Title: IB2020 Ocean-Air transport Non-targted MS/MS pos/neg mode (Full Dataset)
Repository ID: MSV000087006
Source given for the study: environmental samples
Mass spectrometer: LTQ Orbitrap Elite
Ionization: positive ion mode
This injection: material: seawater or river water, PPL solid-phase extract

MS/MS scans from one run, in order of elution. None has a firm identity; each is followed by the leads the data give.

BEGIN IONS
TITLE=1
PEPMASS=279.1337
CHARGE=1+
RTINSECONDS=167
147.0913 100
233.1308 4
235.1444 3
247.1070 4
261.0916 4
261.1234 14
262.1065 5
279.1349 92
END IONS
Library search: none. Candidate ion formulas, none certain: C14H19N2O4+, score 0.93. If right, neutral C14H18N2O4, [M+H]+. Under C14H19N2O4+: fragment formulas: 262.1065 C14H16NO4+, 247.1070 C13H15N2O3+, 147.0913 C9H11N2+. Losses from the precursor: C5H8O4 to 147.0913.

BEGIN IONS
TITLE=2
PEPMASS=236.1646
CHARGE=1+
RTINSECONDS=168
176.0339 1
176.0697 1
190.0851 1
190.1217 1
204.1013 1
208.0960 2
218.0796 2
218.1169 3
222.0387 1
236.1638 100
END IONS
Ion formula probably C14H22NO2+. This scan alone may not settle the call.

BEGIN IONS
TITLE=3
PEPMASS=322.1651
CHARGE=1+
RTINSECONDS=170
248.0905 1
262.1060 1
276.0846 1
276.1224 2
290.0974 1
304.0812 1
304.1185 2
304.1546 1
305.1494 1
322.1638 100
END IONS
Ion formula probably C17H24NO5+. Another ion of the same compound would help confirm this.

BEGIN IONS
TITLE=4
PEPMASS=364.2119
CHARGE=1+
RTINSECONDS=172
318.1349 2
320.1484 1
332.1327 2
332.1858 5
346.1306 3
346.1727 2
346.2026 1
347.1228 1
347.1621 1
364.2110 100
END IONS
Ion formula probably C20H30NO5+.

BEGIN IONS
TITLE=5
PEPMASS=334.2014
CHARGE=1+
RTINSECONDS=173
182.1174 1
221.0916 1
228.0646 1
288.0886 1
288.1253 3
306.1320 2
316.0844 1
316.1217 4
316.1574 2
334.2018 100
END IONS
Ion formula probably C19H28NO4+.

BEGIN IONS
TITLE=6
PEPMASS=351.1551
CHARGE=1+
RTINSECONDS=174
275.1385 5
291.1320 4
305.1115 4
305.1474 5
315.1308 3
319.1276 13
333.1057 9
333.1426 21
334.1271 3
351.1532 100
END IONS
Ion formula probably C17H23N2O6+. Confidence 0.75.
Peaks: 351.1532 C17H23N2O6+ precursor; 334.1271 C17H20NO6+ loss of NH3; 333.1426 C17H21N2O5+ loss of H2O; 319.1276 C16H19N2O5+ loss of CH4O; 305.1474 C16H21N2O4+ loss of CH2O2; 305.1115 C15H17N2O5+ loss of C2H6O; 291.1320 C15H19N2O4+ loss of C2H4O2; 275.1385 C15H19N2O3+ loss of C2H4O3

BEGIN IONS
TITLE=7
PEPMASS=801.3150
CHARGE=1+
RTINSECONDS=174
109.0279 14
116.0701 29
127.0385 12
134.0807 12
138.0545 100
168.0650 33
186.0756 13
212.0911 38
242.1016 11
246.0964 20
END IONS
Ion formula probably C32H53N2O21+. Confidence 0.65.
Peaks: 246.0964 C10H16NO6+; 242.1016 C11H16NO5+; 212.0911 C10H14NO4+; 186.0756 C8H12NO4+; 168.0650 C8H10NO3+; 138.0545 C7H8NO2+; 134.0807 C5H12NO3+; 127.0385 C6H7O3+; 116.0701 C5H10NO2+; 109.0279 C6H5O2+

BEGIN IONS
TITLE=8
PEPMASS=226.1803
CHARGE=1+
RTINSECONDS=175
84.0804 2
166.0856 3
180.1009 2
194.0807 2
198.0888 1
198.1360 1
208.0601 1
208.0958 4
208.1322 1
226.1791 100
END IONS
Ion formula probably C13H24NO2+. The call may need more than this one scan.

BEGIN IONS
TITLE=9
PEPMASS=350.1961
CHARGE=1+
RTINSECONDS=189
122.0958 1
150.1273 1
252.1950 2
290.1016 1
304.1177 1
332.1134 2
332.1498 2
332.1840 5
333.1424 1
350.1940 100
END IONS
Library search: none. No formula scored well. Losses from the precursor: H2O to 332.1840. Small ions: 150.1273 C10H16N+, 122.0958 C8H12N+.

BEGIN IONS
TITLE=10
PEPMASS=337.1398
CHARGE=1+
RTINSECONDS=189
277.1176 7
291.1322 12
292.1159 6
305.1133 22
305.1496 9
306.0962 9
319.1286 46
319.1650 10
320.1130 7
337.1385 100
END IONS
Ion formula probably C16H21N2O6+. Confidence 0.81.
Peaks: 337.1385 C16H21N2O6+ precursor; 319.1286 C16H19N2O5+ loss of H2O; 306.0962 C15H16NO6+ loss of CH5N; 292.1159 C15H18NO5+ loss of CH3NO; 291.1322 C15H19N2O4+ loss of CH2O2; 277.1176 C14H17N2O4+ loss of C2H4O2

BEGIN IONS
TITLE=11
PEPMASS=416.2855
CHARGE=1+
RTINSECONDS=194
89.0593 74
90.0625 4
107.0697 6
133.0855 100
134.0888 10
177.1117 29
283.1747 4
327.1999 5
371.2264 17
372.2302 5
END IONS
Ion C18H42NO9+, likely [M+NH4]+ of C18H38O9; structure open. Class: Organooxygen compounds. Confidence 0.84.
Peaks: 371.2264 C16H35O9+ loss of C2H7N; 327.1999 C14H31O8+ loss of C4H11NO; 283.1747 C12H27O7+; 177.1117 C8H17O4+; 133.0855 C6H13O3+; 107.0697 C4H11O3+; 89.0593 C4H9O2+
Structure candidates for C18H38O9 [M+NH4]+, most likely first: 0.41 3,6,9,12,15,18,21,24-octaoxahexacosan-1-ol, CCOCCOCCOCCOCCOCCOCCOCCOCCO; 0.59 other

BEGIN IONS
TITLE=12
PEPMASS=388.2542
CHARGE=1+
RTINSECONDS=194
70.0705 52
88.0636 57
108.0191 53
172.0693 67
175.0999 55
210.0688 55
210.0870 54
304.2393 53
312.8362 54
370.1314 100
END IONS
Ion formula probably C16H38NO9+. This scan alone may not settle the call.

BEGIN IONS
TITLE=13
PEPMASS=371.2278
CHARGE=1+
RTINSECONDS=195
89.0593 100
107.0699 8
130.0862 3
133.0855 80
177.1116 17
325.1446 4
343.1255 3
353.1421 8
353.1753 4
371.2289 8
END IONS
Tentatively Octaethylene glycol, OCCOCCOCCOCCOCCOCCOCCOCCO (C16H34O9, [M+H]+). Class: Organooxygen compounds. Confidence 0.56.
Peaks: 371.2289 C16H35O9+ precursor; 177.1116 C8H17O4+; 133.0855 C6H13O3+; 107.0699 C4H11O3+; 89.0593 C4H9O2+
Structure candidates for C16H34O9 [M+H]+, most likely first: 0.56 Octaethylene glycol, OCCOCCOCCOCCOCCOCCOCCOCCO; 0.44 other

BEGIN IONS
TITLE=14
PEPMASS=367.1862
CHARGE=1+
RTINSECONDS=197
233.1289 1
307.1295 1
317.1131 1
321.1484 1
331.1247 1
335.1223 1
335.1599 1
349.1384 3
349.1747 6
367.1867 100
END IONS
Ion C18H27N2O6+, likely [M+H]+ of C18H26N2O6; structure open. This scan alone may not settle the call. Confidence 0.72.
Peaks: 367.1867 C18H27N2O6+ precursor; 349.1747 C18H25N2O5+ loss of H2O; 335.1599 C17H23N2O5+ loss of CH4O

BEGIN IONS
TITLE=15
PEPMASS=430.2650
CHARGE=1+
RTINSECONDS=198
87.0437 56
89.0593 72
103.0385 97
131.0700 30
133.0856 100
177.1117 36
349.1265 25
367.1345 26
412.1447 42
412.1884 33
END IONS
Tentatively CCOC(=O)COCCOCCOCCOCCOCCOCCOCCO (C18H36O10, [M+NH4]+). Class: Carboxylic acids and derivatives. This scan alone may not settle the call. Confidence 0.64.
Peaks: 177.1117 C8H17O4+; 133.0856 C6H13O3+; 131.0700 C6H11O3+; 103.0385 C4H7O3+; 89.0593 C4H9O2+; 87.0437 C4H7O2+
Structure candidates for C18H36O10 [M+NH4]+, most likely first: 0.64 CCOC(=O)COCCOCCOCCOCCOCCOCCOCCO; 0.05 COC(=O)CCOCCOCCOCCOCCOCCOCCOCCO; 0.31 other
